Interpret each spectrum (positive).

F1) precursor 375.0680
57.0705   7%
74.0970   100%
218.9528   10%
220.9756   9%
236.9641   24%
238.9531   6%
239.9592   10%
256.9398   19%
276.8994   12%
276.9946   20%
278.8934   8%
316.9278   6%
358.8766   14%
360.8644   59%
Likely inorganic or metal-containing ion. RT 0.8 min.

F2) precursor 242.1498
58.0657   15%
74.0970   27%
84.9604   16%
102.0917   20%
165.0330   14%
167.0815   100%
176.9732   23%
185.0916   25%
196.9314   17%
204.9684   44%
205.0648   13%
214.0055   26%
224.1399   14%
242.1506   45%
Mass differences fit H2O to 224.1399. By mass alone: 167.0815 C8H11N2O2+, 102.0917 C5H12NO+, 74.0970 C4H12N+, 58.0657 C3H8N+. No formula scored well. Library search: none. RT 0.8 min.

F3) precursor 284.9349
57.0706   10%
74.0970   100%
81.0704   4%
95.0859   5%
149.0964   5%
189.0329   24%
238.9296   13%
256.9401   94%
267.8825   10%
Mass differences fit CO to 256.9401, CH2O2 to 238.9296. By mass alone: 74.0970 C4H12N+. No formula scored well. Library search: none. RT 0.9 min.

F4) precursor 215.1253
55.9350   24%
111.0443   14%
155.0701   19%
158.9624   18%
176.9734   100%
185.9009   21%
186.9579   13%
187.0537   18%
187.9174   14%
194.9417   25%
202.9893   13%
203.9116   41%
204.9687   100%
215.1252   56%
No formula scored well. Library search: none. RT 0.9 min.

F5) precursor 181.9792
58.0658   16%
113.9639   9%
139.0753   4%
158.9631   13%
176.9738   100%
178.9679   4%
Likely inorganic or metal-containing ion. RT 0.9 min.

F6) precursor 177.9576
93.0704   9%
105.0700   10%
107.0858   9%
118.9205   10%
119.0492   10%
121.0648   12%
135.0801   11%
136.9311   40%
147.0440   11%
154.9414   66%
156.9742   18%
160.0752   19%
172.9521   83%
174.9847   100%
No formula scored well. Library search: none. RT 0.9 min.

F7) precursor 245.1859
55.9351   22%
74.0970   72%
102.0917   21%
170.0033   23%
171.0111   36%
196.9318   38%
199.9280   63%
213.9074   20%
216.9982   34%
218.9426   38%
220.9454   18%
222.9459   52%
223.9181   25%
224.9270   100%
Composition C12H25N2O3+; not identified further. Another ion of the same compound would help confirm this. Some main peaks are unassigned, so the spectrum may be mixed. RT 1.0 min.

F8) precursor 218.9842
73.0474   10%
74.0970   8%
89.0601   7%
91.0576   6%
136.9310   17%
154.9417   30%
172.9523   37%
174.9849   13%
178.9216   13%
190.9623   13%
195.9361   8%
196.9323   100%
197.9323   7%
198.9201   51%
No formula scored well. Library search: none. RT 1.0 min.

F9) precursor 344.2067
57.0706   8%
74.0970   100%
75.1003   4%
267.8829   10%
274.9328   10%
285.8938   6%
By mass alone: 74.0970 C4H12N+. Formula candidates: C17H30NO6+ (35% of fragment height). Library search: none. RT 1.0 min.

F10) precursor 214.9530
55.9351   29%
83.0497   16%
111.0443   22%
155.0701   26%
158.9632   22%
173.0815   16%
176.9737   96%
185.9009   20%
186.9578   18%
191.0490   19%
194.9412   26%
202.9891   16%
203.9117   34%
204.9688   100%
Mass differences fit CO to 186.9578. No formula scored well. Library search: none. RT 1.0 min.

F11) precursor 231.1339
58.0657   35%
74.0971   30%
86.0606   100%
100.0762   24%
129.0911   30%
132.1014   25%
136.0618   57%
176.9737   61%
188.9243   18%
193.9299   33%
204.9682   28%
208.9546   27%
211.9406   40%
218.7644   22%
Tentative composition C10H19N2O4+. Another ion of the same compound would help confirm this. RT 1.0 min.

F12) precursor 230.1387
55.9350   17%
58.0658   41% "C3H8N+ (loss of C8H12O4)"
74.0971   30% "C4H12N+ (loss of C7H8O4)"
81.0705   45% "C6H9+ (loss of C5H11NO4)"
86.0605   100% "C4H8NO+ (loss of C7H12O3)"
98.0967   26% "C6H12N+ (loss of C5H8O4)"
100.0762   28% "C5H10NO+ (loss of C6H10O3)"
128.0703   21% "C6H10NO2+ (loss of C5H10O2)"
174.1275   18%
176.9739   76%
178.9687   21%
204.9688   28%
208.9541   37%
230.1381   20% "C11H20NO4+ precursor"
Tentative composition C11H20NO4+. RT 1.0 min.

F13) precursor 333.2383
57.0705   9% "C4H9+"
74.0970   100% "C4H12N+"
75.1002   6%
238.9281   5%
256.9399   34%
298.8948   6%
300.8846   5%
312.8953   4%
316.9070   23%
318.8958   13%
Tentative composition C16H33N2O5+. Another ion of the same compound would help confirm this. RT 1.0 min.

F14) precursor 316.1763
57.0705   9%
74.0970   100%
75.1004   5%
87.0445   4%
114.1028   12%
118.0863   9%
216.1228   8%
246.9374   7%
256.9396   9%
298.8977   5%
By mass alone: 118.0863 C5H12NO2+, 114.1028 C5H12N3+, 74.0970 C4H12N+, 57.0705 C4H9+. Formula candidates: C16H22N5O2+ (62% of fragment height). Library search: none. RT 1.0 min.

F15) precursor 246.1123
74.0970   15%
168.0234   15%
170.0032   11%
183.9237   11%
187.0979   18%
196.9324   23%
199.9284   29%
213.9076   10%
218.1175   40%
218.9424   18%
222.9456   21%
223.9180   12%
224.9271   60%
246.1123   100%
Mass differences fit CO to 218.1175. By mass alone: 74.0970 C4H12N+. No formula scored well. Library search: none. RT 1.1 min.

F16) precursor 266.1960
57.0704   11% "C4H9+"
70.0406   65%
74.0970   93% "C4H12N+ (loss of C8H16O5)"
99.0803   8% "C6H11O+ (loss of C6H17NO4)"
107.0856   9% "C8H11+ (loss of C4H17NO5)"
109.0648   9% "C7H9O+ (loss of C5H19NO4)"
168.1130   16%
188.9238   10%
194.9655   12%
238.9294   20%
244.9482   8%
256.9110   15%
256.9397   100%
258.9031   8%
Tentative composition C12H28NO5+. Another ion of the same compound would help confirm this. RT 1.1 min.

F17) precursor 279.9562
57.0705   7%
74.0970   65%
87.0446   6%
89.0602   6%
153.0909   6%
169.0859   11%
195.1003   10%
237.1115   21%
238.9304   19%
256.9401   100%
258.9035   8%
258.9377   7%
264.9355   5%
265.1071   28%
Likely inorganic or metal-containing ion. A better scan would help confirm this. RT 1.1 min.

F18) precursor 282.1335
57.0704   8% "C4H9+"
74.0970   100% "C4H12N+"
89.0602   12% "C4H9O2+ (loss of C10H11NO3)"
153.0909   7% "C9H13O2+ (loss of C5H7NO3)"
169.0861   12% "C9H13O3+ (loss of C5H7NO2)"
195.1010   12%
237.1116   18%
238.9294   7%
256.9400   60%
258.9007   6%
260.9266   8%
265.1066   26%
268.9767   9%
282.1331   10% "C14H20NO5+ precursor"
Tentative composition C14H20NO5+. RT 1.1 min.

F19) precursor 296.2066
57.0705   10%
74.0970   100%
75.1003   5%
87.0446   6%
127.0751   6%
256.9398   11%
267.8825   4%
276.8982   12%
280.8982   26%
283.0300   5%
By mass alone: 87.0446 C4H7O2+, 74.0970 C4H12N+, 57.0705 C4H9+. Formula candidates: C13H30NO6+ (45% of fragment height). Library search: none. RT 1.1 min.

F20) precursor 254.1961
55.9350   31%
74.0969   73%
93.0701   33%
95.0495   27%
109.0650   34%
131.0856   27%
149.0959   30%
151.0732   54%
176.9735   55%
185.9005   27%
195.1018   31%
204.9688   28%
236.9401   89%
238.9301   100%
By mass alone: 74.0969 C4H12N+. No formula scored well. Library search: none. RT 1.2 min.

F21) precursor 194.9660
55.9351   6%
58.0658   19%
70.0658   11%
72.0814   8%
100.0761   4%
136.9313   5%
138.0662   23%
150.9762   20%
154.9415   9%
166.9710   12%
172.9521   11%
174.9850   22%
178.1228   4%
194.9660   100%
Mass differences fit CO to 166.9710, CO2 to 150.9762. No formula scored well. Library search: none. RT 1.2 min.

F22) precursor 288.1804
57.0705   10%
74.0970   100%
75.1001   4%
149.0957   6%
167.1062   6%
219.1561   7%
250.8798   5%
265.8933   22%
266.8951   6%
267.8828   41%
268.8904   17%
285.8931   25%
Composition C14H26NO5+; not identified further. Some main peaks are unassigned, so the spectrum may be mixed. RT 1.2 min.

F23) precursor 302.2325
57.0705   9% "C4H9+"
74.0970   100%
75.1003   5%
230.9421   8%
246.9366   6%
263.8898   5%
274.9321   50%
Tentative composition C16H32NO4+. RT 1.3 min.

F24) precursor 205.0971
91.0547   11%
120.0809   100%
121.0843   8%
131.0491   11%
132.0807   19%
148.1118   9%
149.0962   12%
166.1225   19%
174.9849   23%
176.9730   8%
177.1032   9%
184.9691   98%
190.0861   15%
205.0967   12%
Ion C11H13N2O2+, likely [M+H]+ of C11H12N2O2; structure open. RT 1.3 min.

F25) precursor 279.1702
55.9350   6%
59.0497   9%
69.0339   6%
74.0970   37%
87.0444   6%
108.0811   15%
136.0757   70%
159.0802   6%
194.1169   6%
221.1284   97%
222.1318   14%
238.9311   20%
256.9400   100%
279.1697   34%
By mass alone: 136.0757 C8H10NO+, 108.0811 C7H10N+, 87.0444 C4H7O2+, 74.0970 C4H12N+, 69.0339 C4H5O+, 59.0497 C3H7O+. Often a marker: 136.0757 (tyrosine immonium); isomers are possible. No formula scored well. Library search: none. RT 1.4 min.

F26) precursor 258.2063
58.0659   4% "C3H8N+"
68.0501   8% "C4H6N+ (loss of C10H22O3)"
70.0658   12% "C4H8N+ (loss of C10H20O3)"
74.0970   25% "C4H12N+ (loss of C10H16O3)"
86.0605   45% "C4H8NO+ (loss of C10H20O2)"
114.0552   18% "C5H8NO2+ (loss of C9H20O)"
120.0809   100% "C8H10N+ (loss of C6H18O3)"
136.0759   13% "C8H10NO+ (loss of C6H18O2)"
170.0686   9%
184.9902   5%
215.1175   7%
233.1285   8%
234.9513   6%
236.9406   36%
Tentative composition C14H28NO3+. RT 1.4 min.

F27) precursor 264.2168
57.0705   9% "C4H9+"
74.0970   100%
75.1003   5%
93.0703   7% "C7H9+ (loss of C6H21NO4)"
109.0650   4% "C7H9O+ (loss of C6H21NO3)"
194.9662   4%
256.9108   6%
256.9402   24%
Tentative composition C13H30NO4+. RT 1.4 min.

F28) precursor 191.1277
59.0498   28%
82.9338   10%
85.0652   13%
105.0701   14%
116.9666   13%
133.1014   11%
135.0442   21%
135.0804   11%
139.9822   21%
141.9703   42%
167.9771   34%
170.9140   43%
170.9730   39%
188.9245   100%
Tentative composition C9H19O4+. Some main peaks are unassigned, so the spectrum may be mixed. RT 1.4 min.

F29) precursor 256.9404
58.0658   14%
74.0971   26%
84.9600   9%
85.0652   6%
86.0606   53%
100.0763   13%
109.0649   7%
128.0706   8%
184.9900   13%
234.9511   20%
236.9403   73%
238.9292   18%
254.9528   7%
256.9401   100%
No formula scored well. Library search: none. RT 1.4 min.

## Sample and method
Source given for the study: environmental samples
Instrument: Q Exactive HF
Preparation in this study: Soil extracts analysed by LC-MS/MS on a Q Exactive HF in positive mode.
Setting: forest
Method: positive mode LC-MS/MS, Q Exactive HF
Material: forest soil
Project: Tuebingen Forest Soil Meta-Metabolome
Accession: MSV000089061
